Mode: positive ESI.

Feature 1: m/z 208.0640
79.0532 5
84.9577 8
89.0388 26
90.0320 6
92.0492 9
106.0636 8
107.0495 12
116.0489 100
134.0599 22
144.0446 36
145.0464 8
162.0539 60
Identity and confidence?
Composition C7H14NO4S+; not identified further. Retention time: 105 s.

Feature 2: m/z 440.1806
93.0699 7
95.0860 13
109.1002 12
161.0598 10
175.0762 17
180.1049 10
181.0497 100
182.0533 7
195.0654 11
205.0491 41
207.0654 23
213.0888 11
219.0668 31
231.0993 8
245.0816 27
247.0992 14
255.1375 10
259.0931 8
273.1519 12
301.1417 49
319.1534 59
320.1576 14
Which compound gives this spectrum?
Tentative composition C21H30NO7S+. Retention time: 228 s.
Assigned peaks: 93.0699 = C7H9+ | 95.0860 = C7H11+ | 109.1002 = C8H13+ | 161.0598 = C10H9O2+ | 180.1049 = C7H18NO2S+ | 181.0497 = C9H9O4+ | 205.0491 = C11H9O4+ | 213.0888 = C14H13O2+ | 219.0668 = C9H15O4S+ | 231.0993 = C14H15O3+ | 247.0992 = C11H19O4S+ | 259.0931 = C15H15O4+ | 273.1519 = C14H25O3S+

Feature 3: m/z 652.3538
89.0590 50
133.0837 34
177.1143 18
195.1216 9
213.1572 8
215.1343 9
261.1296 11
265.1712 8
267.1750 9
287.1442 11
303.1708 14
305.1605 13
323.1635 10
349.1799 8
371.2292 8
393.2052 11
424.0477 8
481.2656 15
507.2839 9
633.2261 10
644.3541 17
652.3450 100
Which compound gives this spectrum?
Tentative composition C30H54NO14+. This spectrum alone may not be enough to confirm it. Retention time: 234 s.
Assigned peaks: 89.0590 = C4H9O2+ | 133.0837 = C6H13O3+ | 195.1216 = C8H19O5+ | 261.1296 = C12H21O6+ | 267.1750 = C19H23O+ | 303.1708 = C22H23O+ | 323.1635 = C21H23O3+ | 393.2052 = C18H33O9+ | 481.2656 = C22H41O11+ | 652.3450 = C30H54NO14+ (precursor)

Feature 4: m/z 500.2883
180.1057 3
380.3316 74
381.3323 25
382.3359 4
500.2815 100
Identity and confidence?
Tentative composition C27H43NNaO4S+. Retention time: 266 s.

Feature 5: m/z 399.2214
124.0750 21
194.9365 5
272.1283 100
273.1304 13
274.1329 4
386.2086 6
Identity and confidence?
Tentative composition C23H29N2O4+. What was isolated is the M+2 isotope of that ion. Retention time: 266 s.

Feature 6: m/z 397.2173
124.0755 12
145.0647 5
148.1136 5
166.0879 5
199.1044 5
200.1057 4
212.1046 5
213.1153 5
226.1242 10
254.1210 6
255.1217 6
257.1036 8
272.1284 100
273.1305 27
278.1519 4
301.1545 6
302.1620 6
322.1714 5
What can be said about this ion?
Tentative composition C23H29N2O4+. Retention time: 269 s.
Assigned peaks: 124.0755 = C7H10NO+ | 145.0647 = C10H9O+ | 199.1044 = C9H15N2O3+ | 200.1057 = C13H14NO+ | 212.1046 = C14H14NO+ | 272.1284 = C16H18NO3+ | 278.1519 = C19H20NO+

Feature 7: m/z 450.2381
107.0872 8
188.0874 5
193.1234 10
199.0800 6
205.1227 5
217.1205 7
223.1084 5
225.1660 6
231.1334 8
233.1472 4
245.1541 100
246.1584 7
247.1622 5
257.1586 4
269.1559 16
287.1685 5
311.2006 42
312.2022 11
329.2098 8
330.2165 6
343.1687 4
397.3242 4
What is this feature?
Tentative composition C24H36NO5S+. Retention time: 300 s.
Assigned peaks: 199.0800 = C10H15O2S+ | 217.1205 = C14H17O2+ | 223.1084 = C16H15O+ | 225.1660 = C14H25S+ | 257.1586 = C14H25O2S+ | 269.1559 = C15H25O2S+ | 343.1687 = C21H27O2S+

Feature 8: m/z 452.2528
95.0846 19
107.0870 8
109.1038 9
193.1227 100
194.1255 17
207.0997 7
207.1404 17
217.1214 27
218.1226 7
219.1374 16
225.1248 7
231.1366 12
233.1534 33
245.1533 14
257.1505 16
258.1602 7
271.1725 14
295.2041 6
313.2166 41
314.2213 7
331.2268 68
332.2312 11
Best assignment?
Tentative composition C24H38NO5S+. Retention time: 308 s.
Assigned peaks: 95.0846 = C7H11+ | 207.0997 = C12H15O3+ | 207.1404 = C10H23O2S+ | 217.1214 = C14H17O2+ | 219.1374 = C14H19O2+ | 225.1248 = C16H17O+ | 231.1366 = C15H19O2+ | 257.1505 = C17H21O2+ | 271.1725 = C15H27O2S+

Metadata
Sample origin: Homo sapiens
Acquired on: maXis
Preparation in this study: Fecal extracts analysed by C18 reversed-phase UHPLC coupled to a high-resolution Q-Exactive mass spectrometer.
Material: feces
Clinical group: Crohn's disease
Data set: IBD Severity Part 2 Human Samples
Repository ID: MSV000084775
